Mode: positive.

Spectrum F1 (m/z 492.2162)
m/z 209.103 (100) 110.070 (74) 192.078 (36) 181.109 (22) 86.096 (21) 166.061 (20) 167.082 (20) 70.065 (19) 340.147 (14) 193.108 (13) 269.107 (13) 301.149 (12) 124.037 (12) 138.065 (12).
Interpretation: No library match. No confident formula. Low-mass fragments fit 167.082 C8H11N2O2+, 70.065 C4H8N+. Often a marker: 70.065 (proline immonium); isomers are possible. RT 177 s.

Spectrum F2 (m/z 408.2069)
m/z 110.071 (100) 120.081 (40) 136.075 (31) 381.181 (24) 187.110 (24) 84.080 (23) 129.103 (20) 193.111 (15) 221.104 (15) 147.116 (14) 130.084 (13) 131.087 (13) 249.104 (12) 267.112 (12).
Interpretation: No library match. No confident formula. Low-mass fragments fit 120.081 C8H10N+, 110.071 C5H8N3+, 84.080 C5H10N+. Often a marker: 120.081 (phenylalanine immonium), 110.071 (histidine immonium), 84.080 (lysine or pipecolate immonium); isomers are possible. RT 177 s.

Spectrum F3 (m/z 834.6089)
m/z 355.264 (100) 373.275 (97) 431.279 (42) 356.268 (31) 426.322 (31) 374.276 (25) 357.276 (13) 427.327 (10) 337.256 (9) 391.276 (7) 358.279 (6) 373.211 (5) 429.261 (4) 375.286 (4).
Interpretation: Ion formula C48H84NO10+; adduct and structure open. RT 321 s.
Annotated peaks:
  431.279 C26H39O5+
  426.322 C24H44NO5+
  373.275 C24H37O3+

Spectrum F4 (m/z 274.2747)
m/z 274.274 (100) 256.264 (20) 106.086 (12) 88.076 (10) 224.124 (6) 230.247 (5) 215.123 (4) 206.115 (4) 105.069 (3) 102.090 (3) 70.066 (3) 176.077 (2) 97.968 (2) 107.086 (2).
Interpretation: Best ion formula, uncertain: C16H36NO2+. RT 317 s.
Chance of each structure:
  Lauryldiethanolamine, CCCCCCCCCCCCN(CCO)CCO as [M+H]+ 38%
  Palmitic acid, CCCCCCCCCCCCCCCC(=O)O as [M+NH4]+ 4%
  something else 58%
Annotated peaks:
  274.274 C16H36NO2+ precursor
  256.264 C16H34NO+
  230.247 C14H32NO+
  107.086 C8H11+
  106.086 C4H12NO2+
  88.076 C4H10NO+

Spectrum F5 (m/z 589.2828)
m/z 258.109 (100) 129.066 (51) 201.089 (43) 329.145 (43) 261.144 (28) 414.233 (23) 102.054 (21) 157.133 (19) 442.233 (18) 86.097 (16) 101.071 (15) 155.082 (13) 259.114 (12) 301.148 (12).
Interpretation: C24H41N6O11+; most likely C24H40N6O11 as [M+H]+. No structure assigned. RT 146 s.
Annotated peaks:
  442.233 C22H30N6O4+•
  414.233 C17H36NO10+
  261.144 C11H21N2O5+
  258.109 C10H16N3O5+
  201.089 C9H9N6+
  157.133 C8H17N2O+
  155.082 C7H11N2O2+
  129.066 C5H9N2O2+
  102.054 C4H8NO2+
  101.071 C4H9N2O+
  86.097 C5H12N+

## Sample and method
Organism or sample type: Acinonyx jubatus
Mass spectrometer: maXis
Sample: material: feces; health: healthy
Project: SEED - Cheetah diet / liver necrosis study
